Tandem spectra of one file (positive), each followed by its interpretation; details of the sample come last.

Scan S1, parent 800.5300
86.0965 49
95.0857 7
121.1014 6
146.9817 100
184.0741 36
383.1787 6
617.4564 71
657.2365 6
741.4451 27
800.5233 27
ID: Low-mass fragments fit 121.1014 C9H13+, 95.0857 C7H11+, 86.0965 C5H12N+. RT = 5.1 min

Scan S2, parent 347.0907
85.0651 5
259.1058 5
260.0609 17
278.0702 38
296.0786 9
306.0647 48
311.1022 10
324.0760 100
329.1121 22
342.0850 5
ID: Ion formula probably C21H15O5+. Possibly formed in the source. Much of the strong signal is not assigned to this ion. RT = 2.6 min

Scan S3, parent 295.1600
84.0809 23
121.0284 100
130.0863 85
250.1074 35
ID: Low-mass fragments fit 130.0863 C6H12NO2+, 84.0809 C5H10N+. Possible markers: 84.0809 (lysine or pipecolate immonium). RT = 2.5 min

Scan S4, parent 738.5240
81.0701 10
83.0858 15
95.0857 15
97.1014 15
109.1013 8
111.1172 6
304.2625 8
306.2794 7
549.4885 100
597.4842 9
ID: Low-mass fragments fit 111.1172 C8H15+, 109.1013 C8H13+, 97.1014 C7H13+, 95.0857 C7H11+, 83.0858 C6H11+, 81.0701 C6H9+. RT = 5.3 min

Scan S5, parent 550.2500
147.0445 46 C9H7O2+
163.0385 10 C9H7O3+
370.1838 100 C16H29NNaO7+
372.1992 32 C16H31NNaO7+
388.1934 26 C16H31NNaO8+
413.7908 8
550.2454 86 precursor
ID: Ion formula probably C22H41NNaO13+. This scan alone may not settle the call. RT = 2.0 min

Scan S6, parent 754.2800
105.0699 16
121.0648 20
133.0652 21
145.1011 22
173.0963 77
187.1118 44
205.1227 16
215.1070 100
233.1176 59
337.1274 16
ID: Low-mass fragments fit 145.1011 C11H13+, 121.0648 C8H9O+, 105.0699 C8H9+. Formula candidates: C31H48NO20+ (score 0.38, explains 91%). RT = 3.1 min

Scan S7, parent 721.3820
105.0700 17 C8H9+
121.0649 28 C8H9O+
145.1011 35 C11H13+
173.0961 92 C12H13O+
187.1120 57 C13H15O+
197.0962 17 C14H13O+
205.1227 27 C13H17O2+
215.1069 100 C14H15O2+
233.1172 46 C14H17O3+
481.2942 26 C30H41O5+
ID: Ion formula probably C38H57O13+. This scan alone may not settle the call. RT = 3.7 min

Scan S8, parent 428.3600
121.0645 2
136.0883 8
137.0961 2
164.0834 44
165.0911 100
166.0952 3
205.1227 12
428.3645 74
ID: Unassigned. RT = 6.5 min

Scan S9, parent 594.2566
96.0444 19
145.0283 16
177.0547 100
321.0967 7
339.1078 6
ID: Low-mass fragments fit 96.0444 C5H6NO+. Formula candidates: C29H40NO12+ (score 0.32, explains 100%). RT = 3.0 min

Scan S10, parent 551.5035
81.0702 30 C6H9+
83.0858 20 C6H11+
85.1013 27 C6H13+
95.0856 53 C7H11+
97.1013 19 C7H13+
109.1013 30 C8H13+
123.1169 6 C9H15+
137.1326 5 C10H17+
239.2370 17 C16H31O+
551.5038 100 precursor
ID: Ion formula probably C35H67O4+. RT = 5.1 min

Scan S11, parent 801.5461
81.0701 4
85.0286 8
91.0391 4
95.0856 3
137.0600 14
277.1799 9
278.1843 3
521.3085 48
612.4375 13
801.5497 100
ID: Low-mass fragments fit 95.0856 C7H11+, 91.0391 C3H7O3+, 85.0286 C4H5O2+, 81.0701 C6H9+. RT = 6.6 min

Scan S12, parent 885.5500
149.0419 5
461.2351 6
533.2543 100 C33H33N4O3+
547.2340 11 C33H31N4O4+
558.4799 5
592.2681 22
593.2787 64
696.2283 5
729.1239 5
867.5407 26 C55H71N4O5+
ID: Likely formula C55H72N4O6 ([M+H]+, ion C55H73N4O6+). RT = 7.3 min

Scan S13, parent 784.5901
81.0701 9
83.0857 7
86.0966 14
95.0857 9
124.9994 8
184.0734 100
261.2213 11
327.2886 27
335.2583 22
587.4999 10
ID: Low-mass fragments fit 95.0857 C7H11+, 86.0966 C5H12N+, 83.0857 C6H11+, 81.0701 C6H9+. RT = 6.9 min

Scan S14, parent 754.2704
105.0698 19 C8H9+
121.0650 23 C8H9O+
133.0646 21 C9H9O+
145.1012 33 C11H13+
173.0963 99 C12H13O+
187.1119 66 C13H15O+
197.0962 19 C14H13O+
215.1068 100 C14H15O2+
233.1174 93 C14H17O3+
355.1381 21
ID: Ion formula probably C36H45NNaO15+. This ion alone may not settle the call. RT = 3.0 min

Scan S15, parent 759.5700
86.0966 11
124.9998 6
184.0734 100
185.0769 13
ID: Lipid PC 34:2 (C42H80NO8P, [M+H]+); chains and positions are not fixed. What was isolated is the M+1 isotope of that ion. RT = 6.2 min

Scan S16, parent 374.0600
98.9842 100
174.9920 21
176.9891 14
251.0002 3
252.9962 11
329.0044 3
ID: Formula candidates: C12H18NNaO9P+ (score 0.21, explains 86%). RT = 4.6 min

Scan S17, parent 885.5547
184.0737 12
283.0193 10
473.1932 3
519.2398 13 C32H31N4O3+
547.2349 100 C33H31N4O4+
579.2601 12 C34H35N4O5+
606.2483 15 C35H34N4O6+•
607.2556 78 C35H35N4O6+
857.5603 4
885.5486 5 precursor
ID: Tentatively Pheophytin-b, C=Cc1c(C)c2cc3nc(c4c5[nH]c(cc6nc(cc1[nH]2)C(C=O)=C6CC)c(C)c5C(=O)C4C(=O)OC)C(CCC(=O)OCC=C(C)CCCC(C)CCCC(C)CCCC(C)C)C3C or a related isomer (C55H72N4O6, [M+H]+). Likely class: Tetrapyrroles and derivatives. RT = 7.7 min.
Candidates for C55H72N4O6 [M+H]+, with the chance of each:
  0.66 Pheophytin-b, C=Cc1c(C)c2cc3nc(c4c5[nH]c(cc6nc(cc1[nH]2)C(C=O)=C6CC)c(C)c5C(=O)C4C(=O)OC)C(CCC(=O)OCC=C(C)CCCC(C)CCCC(C)CCCC(C)C)C3C
  0.34 something else

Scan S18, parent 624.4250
81.0700 20 C6H9+
83.0858 6 C6H11+
85.0650 8 C5H9O+
85.1014 5 C6H13+
95.0856 24 C7H11+
109.1015 5 C8H13+
147.1167 8 C11H15+
165.1274 4
169.0264 8 C4H10O5P+
495.4047 100 C30H55O5+
ID: Ion formula probably C31H63NO9P+. RT = 7.7 min

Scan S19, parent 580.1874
145.0285 14 C9H5O2+
148.0371 4
177.0547 100 C10H9O3+
179.0550 27 C6H11O6+
347.1017 3
360.0716 12
361.0773 7 C14H17O11+
392.0996 6
506.1946 3
548.1641 56
ID: Ion formula probably C23H34NO16+. This ion alone may not settle the call. RT = 2.5 min

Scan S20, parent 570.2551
102.9113 3
151.0391 100 C8H7O3+
169.0495 16 C8H9O4+
175.0393 16 C10H7O3+
193.1229 13 C12H17O2+
205.1226 4 C13H17O2+
207.0655 58 C11H11O4+
212.9543 4
295.0806 14 C14H15O7+
313.0902 14
ID: Likely formula C27H36O12 ([M+NH4]+, ion C27H40NO12+). Likely class: Tannins. This scan alone may not settle the call. RT = 2.6 min.
Candidates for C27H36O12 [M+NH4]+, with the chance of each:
  0.16 COc1cc(C(=O)OCC2OC(OC(C)C=CC3(O)C4(C)COC3(C)CC(=O)C4)C(O)C(O)C2O)ccc1O (in silico)
  0.84 something else

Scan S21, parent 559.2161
101.0711 1
145.0286 2 C9H5O2+
160.9305 1
177.0546 19 C10H9O3+
202.9552 1
353.0840 16 C14H18NaO9+
559.2155 100 precursor
ID: Ion formula probably C27H36NaO11+. RT = 3.0 min

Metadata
Organism or sample type: Cucumis melo
Mass spectrometer: Q Exactive
Material: leaf 3
Treatment: Bacillus FZB42
Study: bacterized plants
Keywords: Bacterized plants
Accession: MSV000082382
